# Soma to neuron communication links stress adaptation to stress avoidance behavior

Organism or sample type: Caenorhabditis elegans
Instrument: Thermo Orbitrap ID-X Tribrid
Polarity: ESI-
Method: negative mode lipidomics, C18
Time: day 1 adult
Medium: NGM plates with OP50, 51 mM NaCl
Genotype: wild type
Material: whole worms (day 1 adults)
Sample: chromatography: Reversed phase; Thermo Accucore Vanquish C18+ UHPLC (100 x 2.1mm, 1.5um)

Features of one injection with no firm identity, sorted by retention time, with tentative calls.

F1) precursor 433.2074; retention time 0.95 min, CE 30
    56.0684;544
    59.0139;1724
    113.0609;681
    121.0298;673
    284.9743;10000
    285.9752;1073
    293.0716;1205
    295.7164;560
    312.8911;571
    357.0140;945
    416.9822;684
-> Best ion formula, uncertain: C20H33O10-. This scan alone may not settle the call. Some main peaks are unassigned, so the spectrum may be mixed. The spectrum may be mixed.

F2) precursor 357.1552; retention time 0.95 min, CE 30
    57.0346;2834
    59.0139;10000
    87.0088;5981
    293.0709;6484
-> Best ion formula, uncertain: C17H25O8-. The spectrum may be mixed.
Assigned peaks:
  57.0346: C3H5O-
  59.0139: C2H3O2-
  87.0088: C3H3O3-

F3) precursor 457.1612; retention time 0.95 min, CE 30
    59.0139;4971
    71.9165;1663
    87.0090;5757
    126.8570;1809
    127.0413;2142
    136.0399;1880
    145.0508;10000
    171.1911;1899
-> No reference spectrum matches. Formula: undetermined. The spectrum may be mixed.

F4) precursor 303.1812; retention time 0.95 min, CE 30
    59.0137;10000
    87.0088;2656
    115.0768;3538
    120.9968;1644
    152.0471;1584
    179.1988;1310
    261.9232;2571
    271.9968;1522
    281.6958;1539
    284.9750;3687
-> Ion formula C15H27O6-; adduct and structure open. This scan alone may not settle the call. The spectrum may be mixed.
Assigned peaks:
  59.0137: C2H3O2-
  87.0088: C3H3O3-
  115.0768: C6H11O2-
  152.0471: C8H8O3-•

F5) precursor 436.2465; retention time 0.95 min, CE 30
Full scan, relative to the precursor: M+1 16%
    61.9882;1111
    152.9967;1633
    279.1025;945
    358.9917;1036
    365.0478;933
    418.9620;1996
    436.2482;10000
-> Best ion formula, uncertain: C20H39NO7P-. This scan alone may not settle the call.

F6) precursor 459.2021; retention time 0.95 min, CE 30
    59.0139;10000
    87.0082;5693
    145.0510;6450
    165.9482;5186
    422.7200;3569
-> Best ion formula, uncertain: C25H31O8-. This scan alone may not settle the call. The spectrum may be mixed.
Assigned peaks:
  59.0139: C2H3O2-
  87.0082: C3H3O3-
  145.0510: C6H9O4-

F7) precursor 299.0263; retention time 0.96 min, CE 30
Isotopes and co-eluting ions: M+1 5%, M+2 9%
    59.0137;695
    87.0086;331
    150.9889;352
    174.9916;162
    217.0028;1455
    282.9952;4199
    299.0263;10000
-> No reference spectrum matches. Formula: undetermined.

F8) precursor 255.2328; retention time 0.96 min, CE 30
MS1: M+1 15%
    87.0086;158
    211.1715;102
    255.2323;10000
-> Best ion formula, uncertain: C16H31O2-. This scan alone may not settle the call.

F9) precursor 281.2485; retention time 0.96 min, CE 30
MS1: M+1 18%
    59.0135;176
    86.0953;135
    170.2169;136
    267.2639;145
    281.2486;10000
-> Best ion formula, uncertain: C18H33O2-.

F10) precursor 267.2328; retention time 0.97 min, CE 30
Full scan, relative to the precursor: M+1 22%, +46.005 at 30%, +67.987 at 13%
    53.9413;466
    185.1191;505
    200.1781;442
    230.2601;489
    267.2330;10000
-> Best ion formula, uncertain: C17H31O2-. This scan alone may not settle the call.

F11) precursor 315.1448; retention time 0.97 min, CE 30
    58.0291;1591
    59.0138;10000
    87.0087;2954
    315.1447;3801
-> Ion formula C15H23O7-; adduct and structure open. This scan alone may not settle the call. The spectrum may be mixed.
Assigned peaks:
  59.0138: C2H3O2-
  87.0087: C3H3O3-
  315.1447: C15H23O7- (precursor)

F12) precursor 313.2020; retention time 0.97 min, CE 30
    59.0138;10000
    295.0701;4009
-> Best ion formula, uncertain: C17H29O5-. The spectrum may be mixed.
Assigned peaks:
  59.0138: C2H3O2-

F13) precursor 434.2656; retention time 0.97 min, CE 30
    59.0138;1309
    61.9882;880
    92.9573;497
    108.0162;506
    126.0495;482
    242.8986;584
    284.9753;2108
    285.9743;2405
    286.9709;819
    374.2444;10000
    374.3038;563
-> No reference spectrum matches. Ranked ion formulas (unconfirmed): C23H36N3O5- (score 0.41, explains 41%). Neutral losses: C2H4O2 to 374.2444. The spectrum may be mixed.

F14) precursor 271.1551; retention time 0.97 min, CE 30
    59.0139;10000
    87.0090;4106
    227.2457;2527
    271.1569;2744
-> Best ion formula, uncertain: C14H23O5-. The spectrum may be mixed.
Assigned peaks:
  59.0139: C2H3O2-
  87.0090: C3H3O3-
  271.1569: C14H23O5- (precursor)

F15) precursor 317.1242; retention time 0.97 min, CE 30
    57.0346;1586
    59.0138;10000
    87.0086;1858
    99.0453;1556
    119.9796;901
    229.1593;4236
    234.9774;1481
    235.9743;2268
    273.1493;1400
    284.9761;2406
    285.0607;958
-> Best ion formula, uncertain: C14H21O8-. This scan alone may not settle the call. The spectrum may be mixed.
Assigned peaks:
  57.0346: C3H5O-
  59.0138: C2H3O2-
  87.0086: C3H3O3-
  99.0453: C5H7O2-

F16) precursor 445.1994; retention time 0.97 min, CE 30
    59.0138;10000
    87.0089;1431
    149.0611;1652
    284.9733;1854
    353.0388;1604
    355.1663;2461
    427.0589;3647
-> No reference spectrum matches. Formula: undetermined. The spectrum may be mixed.

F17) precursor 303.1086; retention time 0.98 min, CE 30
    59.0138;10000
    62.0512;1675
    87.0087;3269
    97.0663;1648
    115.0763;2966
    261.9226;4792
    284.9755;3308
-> Best ion formula, uncertain: C13H19O8-. This scan alone may not settle the call. The spectrum may be mixed.
Assigned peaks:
  59.0138: C2H3O2-
  87.0087: C3H3O3-
  97.0663: C6H9O-
  115.0763: C6H11O2-

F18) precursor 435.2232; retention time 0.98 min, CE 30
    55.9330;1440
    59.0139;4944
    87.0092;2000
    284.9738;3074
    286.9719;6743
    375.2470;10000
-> Best ion formula, uncertain: C20H35O10-. Another ion of the same compound would help confirm this. Some main peaks are unassigned, so the spectrum may be mixed. The spectrum may be mixed.

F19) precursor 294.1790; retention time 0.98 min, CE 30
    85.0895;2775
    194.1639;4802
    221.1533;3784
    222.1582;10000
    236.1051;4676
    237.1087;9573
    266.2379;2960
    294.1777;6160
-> Ion formula C17H25O4-; adduct and structure open. The selected precursor is its M+1 isotope peak. The spectrum may be mixed.

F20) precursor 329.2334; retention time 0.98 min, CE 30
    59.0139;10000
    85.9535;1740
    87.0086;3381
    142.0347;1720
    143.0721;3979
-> Best ion formula, uncertain: C18H33O5-. The spectrum may be mixed.
Assigned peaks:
  59.0139: C2H3O2-
  87.0086: C3H3O3-
  143.0721: C7H11O3-

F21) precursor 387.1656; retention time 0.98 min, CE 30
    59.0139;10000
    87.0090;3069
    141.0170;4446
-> Best ion formula, uncertain: C18H27O9-. This scan alone may not settle the call. The spectrum may be mixed.
Assigned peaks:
  59.0139: C2H3O2-
  87.0090: C3H3O3-

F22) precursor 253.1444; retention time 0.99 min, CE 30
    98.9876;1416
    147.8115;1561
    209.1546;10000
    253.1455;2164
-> C14H21O4-; most likely C14H22O4 as [M-H]-. No structure assigned. The spectrum may be mixed.
Possible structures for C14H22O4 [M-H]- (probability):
  C=C1C(=O)OC(CCCCCCCC)C1C(=O)O (0.26)
  4-methyl-2-octyl-5-oxo-2H-furan-3-carboxylic acid, CCCCCCCCC1OC(=O)C(C)=C1C(=O)O (0.03)
  not listed (0.71)
Assigned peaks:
  209.1546: C13H21O2- (loss of CO2)
  253.1455: C14H21O4- (precursor)

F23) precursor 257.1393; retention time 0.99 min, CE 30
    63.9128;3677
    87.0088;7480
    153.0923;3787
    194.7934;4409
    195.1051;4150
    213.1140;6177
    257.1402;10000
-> Ion formula C13H21O5-; adduct and structure open. This scan alone may not settle the call. The spectrum may be mixed.
Assigned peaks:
  87.0088: C3H3O3-
  153.0923: C9H13O2-
  213.1140: C11H17O4- (loss of C2H4O)
  257.1402: C13H21O5- (precursor)

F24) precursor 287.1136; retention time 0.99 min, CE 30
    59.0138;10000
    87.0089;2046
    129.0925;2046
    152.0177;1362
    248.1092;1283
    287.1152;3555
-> Best ion formula, uncertain: C13H19O7-. The spectrum may be mixed.
Assigned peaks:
  59.0138: C2H3O2-
  87.0089: C3H3O3-
  129.0925: C7H13O2-
  287.1152: C13H19O7- (precursor)

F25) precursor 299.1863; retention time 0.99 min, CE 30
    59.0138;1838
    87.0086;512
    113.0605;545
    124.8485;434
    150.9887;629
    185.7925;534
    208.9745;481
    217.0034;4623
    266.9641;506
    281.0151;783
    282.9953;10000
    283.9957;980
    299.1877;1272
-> Ion formula C16H27O5-; adduct and structure open. Another ion of the same compound would help confirm this. The spectrum may be mixed.

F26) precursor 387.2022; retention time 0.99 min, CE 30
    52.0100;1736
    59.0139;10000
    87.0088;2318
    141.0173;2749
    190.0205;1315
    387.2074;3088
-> Best ion formula, uncertain: C19H31O8-. The spectrum may be mixed.
Assigned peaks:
  59.0139: C2H3O2-
  87.0088: C3H3O3-

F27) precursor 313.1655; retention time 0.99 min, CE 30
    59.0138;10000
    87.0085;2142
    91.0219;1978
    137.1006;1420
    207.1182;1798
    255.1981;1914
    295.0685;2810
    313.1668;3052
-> Ion formula C16H25O6-; adduct and structure open. This scan alone may not settle the call. The spectrum may be mixed.
Assigned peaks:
  59.0138: C2H3O2-
  87.0085: C3H3O3-
  313.1668: C16H25O6- (precursor)

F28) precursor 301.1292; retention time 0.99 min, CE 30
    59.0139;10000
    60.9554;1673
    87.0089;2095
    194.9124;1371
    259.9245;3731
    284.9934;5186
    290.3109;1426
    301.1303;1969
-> Best ion formula, uncertain: C14H21O7-. This scan alone may not settle the call. The spectrum may be mixed.

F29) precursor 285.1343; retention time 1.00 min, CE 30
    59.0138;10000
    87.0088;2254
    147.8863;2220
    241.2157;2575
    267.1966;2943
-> Best ion formula, uncertain: C14H21O6-. The spectrum may be mixed.
Assigned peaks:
  59.0138: C2H3O2-
  87.0088: C3H3O3-
